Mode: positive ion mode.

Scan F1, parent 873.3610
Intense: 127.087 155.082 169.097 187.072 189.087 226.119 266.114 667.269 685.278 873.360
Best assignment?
Low-mass fragments fit 155.082 C7H11N2O2+, 127.087 C6H11N2O+. tR 0.9 min.

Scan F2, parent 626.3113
Intense: 86.061 [C4H8NO+] 127.087 [C6H11N2O+] 155.082 [C7H11N2O2+] 171.077 [C7H11N2O3+] 189.087 [C7H13N2O4+] 270.145 [C12H20N3O4+] 286.140 456.207 470.225 [C20H32N5O8+] 626.314 [C27H44N7O10+ (precursor)]
What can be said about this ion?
C27H44N7O10+; most likely C27H43N7O10 as [M+H]+. No structure assigned. Confidence 0.80. tR 0.4 min.

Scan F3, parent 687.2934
Intense: 86.061 [C4H8NO+] 127.087 [C6H11N2O+] 143.082 [C6H11N2O2+] 155.082 [C7H11N2O2+] 171.076 [C7H11N2O3+] 189.087 [C7H13N2O4+] 501.231 559.236 [C22H35N6O11+] 687.295 [C27H43N8O13+ (precursor)] | Moderate: 286.139 [C12H20N3O5+]
Which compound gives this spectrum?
C27H43N8O13+; most likely C27H42N8O13 as [M+H]+. No structure assigned. Class: Polypeptides. Confidence 0.85. tR 0.8 min.

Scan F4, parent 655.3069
Intense: 127.087 [C6H11N2O+] 155.082 [C7H11N2O2+] 229.119 [C10H17N2O4+] 655.305 [C27H43N8O11+ (precursor)] | Moderate: 86.061 [C4H8NO+] 169.097 [C8H13N2O2+] 171.077 [C7H11N2O3+] 331.162 501.231 637.295 [C27H41N8O10+ (loss of H2O)]
Which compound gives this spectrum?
C27H43N8O11+; most likely C27H42N8O11 as [M+H]+. No structure assigned. Confidence 0.81. tR 0.9 min.

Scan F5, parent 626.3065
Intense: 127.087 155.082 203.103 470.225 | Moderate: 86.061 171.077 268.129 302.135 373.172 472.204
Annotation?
Low-mass fragments fit 171.077 C7H11N2O3+, 155.082 C7H11N2O2+, 127.087 C6H11N2O+, 86.061 C4H8NO+. tR 0.8 min.

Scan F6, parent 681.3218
Intense: 86.061 [C4H8NO+] 127.087 [C6H11N2O+] 155.082 [C7H11N2O2+] 171.076 [C7H11N2O3+] 244.129 [C10H18N3O4+] 414.198 511.251 [C22H35N6O8+] 681.321 [C29H45N8O11+ (precursor)] | Moderate: 143.082 [C6H11N2O2+] 268.129 [C12H18N3O4+]
What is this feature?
C29H45N8O11+; most likely C29H44N8O11 as [M+H]+. No structure assigned. Confidence 0.86. tR 1.0 min.

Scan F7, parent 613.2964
Intense: 127.087 [C6H11N2O+] 155.082 [C7H11N2O2+] 187.108 [C8H15N2O3+] 244.129 [C10H18N3O4+] 455.233 485.238 613.296 [C25H41N8O10+ (precursor)] | Moderate: 169.097 [C8H13N2O2+] 226.119 [C10H16N3O3+] 301.151
Best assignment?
C25H41N8O10+; most likely C25H40N8O10 as [M+H]+. No structure assigned. This scan alone may not settle the call. Confidence 0.74. tR 1.0 min.

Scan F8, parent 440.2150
Intense: 127.087 [C6H11N2O+] 155.082 [C7H11N2O2+] 286.140 [C12H20N3O5+] 440.217 [C19H30N5O7+ (precursor)] | Moderate: 86.061 [C4H8NO+] 116.071 [C5H10NO2+] 171.077 [C7H11N2O3+] 173.092 [C7H13N2O3+] 268.129 [C12H18N3O4+] 325.151 [C14H21N4O5+]
Identity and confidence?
[M+H]+ of C19H29N5O7; probably NCC(=O)N1CCCC1C(=O)N1CC(O)CC1C(=O)NCC(=O)N1CCCC1C(=O)O or a near isomer. Confidence 0.72. tR 0.8 min.
Ranked candidates for C19H29N5O7 [M+H]+: NCC(=O)N1CCCC1C(=O)N1CC(O)CC1C(=O)NCC(=O)N1CCCC1C(=O)O: 0.72; none of these: 0.28

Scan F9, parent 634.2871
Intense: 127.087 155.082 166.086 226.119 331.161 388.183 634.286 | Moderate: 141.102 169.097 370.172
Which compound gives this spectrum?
Low-mass fragments fit 127.087 C6H11N2O+. Tentative formulas, best first: C33H40N5O8+ (score 0.13, explains 97%). tR 0.9 min.

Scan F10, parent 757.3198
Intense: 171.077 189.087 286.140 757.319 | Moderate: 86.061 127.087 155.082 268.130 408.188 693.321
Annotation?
Low-mass fragments fit 171.077 C7H11N2O3+, 127.087 C6H11N2O+, 86.061 C4H8NO+. tR 0.9 min.

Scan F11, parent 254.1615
Intense: 195.113 [C10H15N2O2+ (loss of CH5N3)] 254.161 [C11H20N5O2+ (precursor)] | Moderate: 167.118 [C9H15N2O+ (loss of C2H5N3O)] 194.129 [C10H16N3O+ (loss of CH4N2O)] 213.160 237.135 [C11H17N4O2+ (loss of NH3)] | Faint: 86.097
What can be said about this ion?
Tentatively Verpacamide A, NC(N)=NCCCC1NC(=O)C2CCCN2C1=O or a related isomer (C11H19N5O2, [M+H]+). Class: Carboxylic acids and derivatives. Confidence 0.59. tR 0.9 min.
Ranked candidates for C11H19N5O2 [M+H]+: Verpacamide A, NC(N)=NCCCC1NC(=O)C2CCCN2C1=O: 0.59; none of these: 0.41

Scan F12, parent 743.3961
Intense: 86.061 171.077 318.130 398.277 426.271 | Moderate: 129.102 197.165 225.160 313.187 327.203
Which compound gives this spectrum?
Low-mass fragments fit 171.077 C7H11N2O3+, 129.102 C6H13N2O+, 86.061 C4H8NO+. tR 0.4 min.

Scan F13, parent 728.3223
Intense: 86.061 [C4H8NO+] 127.087 [C6H11N2O+] 171.077 [C7H11N2O3+] 187.108 [C8H15N2O3+] 242.114 [C10H16N3O4+] 357.140 600.263 728.322 [C29H46N9O13+ (precursor)] | Moderate: 143.082 [C6H11N2O2+] 155.082 [C7H11N2O2+]
Identity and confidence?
Best ion formula, uncertain: C29H46N9O13+. This ion alone may not settle the call. Confidence 0.84. tR 0.9 min.

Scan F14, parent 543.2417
Intense: 86.061 [C4H8NO+] 127.087 [C6H11N2O+] 155.082 [C7H11N2O2+] 171.077 [C7H11N2O3+] 187.108 [C8H15N2O3+] 199.108 [C9H15N2O3+] 227.103 [C10H15N2O4+] 373.172 [C15H25N4O7+] 543.241 [C22H35N6O10+ (precursor)] | Moderate: 357.177
Best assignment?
C22H35N6O10+; most likely C22H34N6O10 as [M+H]+. No structure assigned. Confidence 0.78. tR 0.9 min.
Ranked candidates for C22H34N6O10 [M+H]+: CC(NC(=O)CNC(=O)C(CCC(=O)O)NC(=O)C1CCCN1C(=O)CNC(=O)C1CC(O)CN1)C(=O)O (in silico): 0.15; none of these: 0.85

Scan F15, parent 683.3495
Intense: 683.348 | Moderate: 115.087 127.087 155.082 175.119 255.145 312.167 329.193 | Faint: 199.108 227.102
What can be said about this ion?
Low-mass fragments fit 127.087 C6H11N2O+, 115.087 C5H11N2O+. tR 0.7 min.

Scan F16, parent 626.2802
Intense: 127.087 [C6H11N2O+] 155.082 [C7H11N2O2+] 626.278 [C26H40N7O11+ (precursor)] | Moderate: 86.061 [C4H8NO+] 171.077 [C7H11N2O3+] 227.103 [C10H15N2O4+] 268.129 [C12H18N3O4+] 302.135 [C12H20N3O6+] 470.225 [C20H32N5O8+] 472.204 [C19H30N5O9+]
Identity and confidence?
C26H40N7O11+; most likely C26H39N7O11 as [M+H]+. No structure assigned. Class: Polypeptides. Confidence 0.89. tR 0.9 min.

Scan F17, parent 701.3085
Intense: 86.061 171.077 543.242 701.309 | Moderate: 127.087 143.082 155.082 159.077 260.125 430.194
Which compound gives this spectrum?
Low-mass fragments fit 171.077 C7H11N2O3+, 159.077 C6H11N2O3+, 155.082 C7H11N2O2+, 143.082 C6H11N2O2+, 86.061 C4H8NO+. Tentative formulas, best first: C39H45N2O10+ (score 0.15, explains 93%); C27H49N4O17+ (score 0.14, explains 97%). tR 0.7 min.

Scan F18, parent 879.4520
Intense: 127.087 [C6H11N2O+] 155.082 [C7H11N2O2+] 171.077 [C7H11N2O3+] 183.149 [C10H19N2O+] 187.108 [C8H15N2O3+] 357.177 454.230 511.252 879.463 [C39H63N10O13+ (precursor)] | Moderate: 86.061 [C4H8NO+]
Best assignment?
Best ion formula, uncertain: C39H63N10O13+. Confidence 0.68. tR 0.4 min.

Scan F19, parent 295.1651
Intense: 86.097 [C5H12N+] 136.076 [C8H10NO+] | Moderate: 91.055 [C7H7+] 119.050 [C8H7O+] 120.081 [C8H10N+] 182.080 231.113 [C13H15N2O2+ (loss of C2H8O2)] 295.164 [C15H23N2O4+ (precursor)]
What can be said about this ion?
[M+H]+ of C15H22N2O4; probably Ile-Tyr, CCC(C)C(N)C(=O)NC(Cc1ccc(O)cc1)C(=O)O or a near isomer. Class: Carboxylic acids and derivatives. Confidence 0.75. tR 0.5 min.
Ranked candidates for C15H22N2O4 [M+H]+: H-Leu-Tyr-OH, CC(C)CC(N)C(=O)NC(Cc1ccc(O)cc1)C(=O)O: 0.30; Ile-Tyr, CCC(C)C(N)C(=O)NC(Cc1ccc(O)cc1)C(=O)O: 0.06; H-Tyr-Leu-OH, CC(C)CC(NC(=O)C(N)Cc1ccc(O)cc1)C(=O)O: 0.06; none of these: 0.58

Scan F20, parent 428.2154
Intense: 84.045 [C4H6NO+] 116.071 [C5H10NO2+] 127.087 [C6H11N2O+] 141.066 [C6H9N2O2+] 155.082 [C7H11N2O2+] 173.092 [C7H13N2O3+] 256.129 [C11H18N3O4+] 313.151 [C13H21N4O5+] 428.215 [C18H30N5O7+ (precursor)] | Moderate: 295.140 [C13H19N4O4+]
Annotation?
C18H30N5O7+; most likely C18H29N5O7 as [M+H]+. No structure assigned. Confidence 0.89. tR 0.9 min.
Ranked candidates for C18H29N5O7 [M+H]+: CC(O)C(NC(=O)C1CCCN1C(=O)CN)C(=O)NCC(=O)N1CCCC1C(=O)O (in silico): 0.18; none of these: 0.82

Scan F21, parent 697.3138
Intense: 127.087 [C6H11N2O+] 155.082 [C7H11N2O2+] 697.318 [C29H45N8O12+ (precursor)] | Moderate: 86.061 [C4H8NO+] 171.077 [C7H11N2O3+] 227.103 [C10H15N2O4+] 268.129 [C12H18N3O4+] 373.172 511.253 543.241 [C22H35N6O10+]
What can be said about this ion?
Best ion formula, uncertain: C29H45N8O12+. Confidence 0.77. tR 1.1 min.

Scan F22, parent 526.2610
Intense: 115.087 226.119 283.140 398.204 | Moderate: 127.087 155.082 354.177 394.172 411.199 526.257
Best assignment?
Low-mass fragments fit 127.087 C6H11N2O+, 115.087 C5H11N2O+. Tentative formulas, best first: C21H40N3O12+ (score 0.10, explains 95%). tR 0.9 min.

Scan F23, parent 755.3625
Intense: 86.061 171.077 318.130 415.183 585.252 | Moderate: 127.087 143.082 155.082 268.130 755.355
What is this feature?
Low-mass fragments fit 171.077 C7H11N2O3+, 143.082 C6H11N2O2+, 127.087 C6H11N2O+, 86.061 C4H8NO+. tR 0.4 min.

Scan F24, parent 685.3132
Intense: 260.124 [C10H18N3O5+] 430.194 527.247 685.312 [C28H45N8O12+ (precursor)] | Moderate: 86.061 [C4H8NO+] 127.087 [C6H11N2O+] 155.082 [C7H11N2O2+] 171.077 [C7H11N2O3+] 268.129 [C12H18N3O4+] 286.140 [C12H20N3O5+]
Which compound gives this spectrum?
Best ion formula, uncertain: C28H45N8O12+. Confidence 0.59. tR 0.9 min.

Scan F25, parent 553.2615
Intense: 127.087 [C6H11N2O+] 155.082 [C7H11N2O2+] 229.118 [C10H17N2O4+] 553.263 [C24H37N6O9+ (precursor)] | Moderate: 86.061 [C4H8NO+] 132.066 [C5H10NO3+] 171.076 [C7H11N2O3+] 268.129 [C12H18N3O4+] 399.188 [C17H27N4O7+] 422.204 [C19H28N5O6+]
What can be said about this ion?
Tentatively NCC(=O)N1CCCC1C(=O)N1CC(O)CC1C(=O)NCC(=O)N1CCCC1C(=O)N1CC(O)CC1C(=O)O or a related isomer (C24H36N6O9, [M+H]+). Class: Carboxylic acids and derivatives. Confidence 0.55. tR 0.7 min.
Ranked candidates for C24H36N6O9 [M+H]+: NCC(=O)N1CCCC1C(=O)N1CC(O)CC1C(=O)NCC(=O)N1CCCC1C(=O)N1CC(O)CC1C(=O)O: 0.55; none of these: 0.45

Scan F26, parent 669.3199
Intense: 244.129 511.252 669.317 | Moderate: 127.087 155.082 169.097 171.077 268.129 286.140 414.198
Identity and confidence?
Low-mass fragments fit 171.077 C7H11N2O3+, 127.087 C6H11N2O+. Tentative formulas, best first: C27H49N4O15+ (score 0.18, explains 100%). tR 0.9 min.

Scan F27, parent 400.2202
Intense: 116.071 [C5H10NO2+] 127.087 [C6H11N2O+] 129.102 [C6H13N2O+] 155.082 [C7H11N2O2+] 169.134 [C9H17N2O+] 173.092 [C7H13N2O3+] 244.129 [C10H18N3O4+] | Moderate: 254.150 [C12H20N3O3+] 272.161 [C12H22N3O4+] 400.221 [C17H30N5O6+ (precursor)]
What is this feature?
C17H30N5O6+; most likely C17H29N5O6 as [M+H]+. No structure assigned. Class: Polypeptides. Confidence 0.88. tR 1.0 min.

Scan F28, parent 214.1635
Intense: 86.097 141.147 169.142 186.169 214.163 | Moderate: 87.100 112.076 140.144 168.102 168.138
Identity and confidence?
Mass differences fit CO to 186.169, CH3NO to 169.142. Low-mass fragments fit 140.144 C9H18N+, 86.097 C5H12N+. Possible markers: 86.097 (leucine or isoleucine immonium). tR 0.4 min.

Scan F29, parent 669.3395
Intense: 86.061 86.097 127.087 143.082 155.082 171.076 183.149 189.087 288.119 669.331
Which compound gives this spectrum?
Low-mass fragments fit 171.076 C7H11N2O3+, 143.082 C6H11N2O2+, 127.087 C6H11N2O+, 86.097 C5H12N+, 86.061 C4H8NO+. Possible markers: 86.097 (leucine or isoleucine immonium). tR 0.4 min.

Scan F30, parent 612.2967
Intense: 171.076 [C7H11N2O3+] 189.087 [C7H13N2O4+] 286.140 [C12H20N3O5+] 456.209 [C19H30N5O8+] | Moderate: 86.061 [C4H8NO+] 127.087 [C6H11N2O+] 143.082 [C6H11N2O2+] 155.082 [C7H11N2O2+] 268.129 [C12H18N3O4+] 454.230 [C20H32N5O7+]
Which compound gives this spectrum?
C26H42N7O10+; most likely C26H41N7O10 as [M+H]+. No structure assigned. This scan alone may not settle the call. Confidence 0.71. tR 1.1 min.

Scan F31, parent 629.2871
Intense: 86.061 [C4H8NO+] 127.087 [C6H11N2O+] 155.082 [C7H11N2O2+] 171.077 [C7H11N2O3+] 260.124 [C10H18N3O5+] 357.177 | Moderate: 143.082 [C6H11N2O2+] 414.199 501.231 [C20H33N6O9+] 629.290 [C25H41N8O11+ (precursor)]
What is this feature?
Best ion formula, uncertain: C25H41N8O11+. This scan alone may not settle the call. Confidence 0.59. tR 0.9 min.

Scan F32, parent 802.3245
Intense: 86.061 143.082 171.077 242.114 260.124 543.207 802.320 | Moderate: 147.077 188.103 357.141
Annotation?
Low-mass fragments fit 171.077 C7H11N2O3+, 147.077 C5H11N2O3+, 143.082 C6H11N2O2+, 86.061 C4H8NO+. tR 0.8 min.

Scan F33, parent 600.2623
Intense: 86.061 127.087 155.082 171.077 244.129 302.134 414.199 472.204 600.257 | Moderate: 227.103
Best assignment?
Tentative formulas, best first: C23H42N3O15+ (score 0.67, explains 100%). The first would be C23H41N3O15 as [M+H]+. Under C23H42N3O15+: fragments: 472.204 C18H34NO13+, 414.199 C16H32NO11+, 302.134 C12H20N3O6+, 244.129 C10H18N3O4+, 227.103 C10H15N2O4+, 171.077 C7H11N2O3+, 155.082 C7H11N2O2+, 127.087 C6H11N2O+, 86.061 C4H8NO+. tR 0.9 min.

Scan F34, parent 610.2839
Intense: 127.087 [C6H11N2O+] 155.082 [C7H11N2O2+] 189.087 [C7H13N2O4+] 286.140 [C12H20N3O5+] 610.284 [C26H40N7O10+ (precursor)] | Moderate: 86.061 [C4H8NO+] 171.076 [C7H11N2O3+] 250.119 [C12H16N3O3+] 268.129 [C12H18N3O4+] 456.209 [C19H30N5O8+]
What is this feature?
Tentatively NCC(=O)N1CCCC1C(=O)N1CC(O)CC1C(=O)NCC(=O)N1CCCC1C(=O)N1CC(O)CC1C(=O)NCC(=O)O or a related isomer (C26H39N7O10, [M+H]+). Confidence 0.62. tR 0.7 min.
Ranked candidates for C26H39N7O10 [M+H]+: NCC(=O)N1CCCC1C(=O)N1CC(O)CC1C(=O)NCC(=O)N1CCCC1C(=O)N1CC(O)CC1C(=O)NCC(=O)O: 0.62; none of these: 0.38

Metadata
Source: Alteromonas
Instrument: Q Exactive
Extract: PPL SPE, acidified to pH 2
Genotype: wild type
Medium: iron-free medium
Title: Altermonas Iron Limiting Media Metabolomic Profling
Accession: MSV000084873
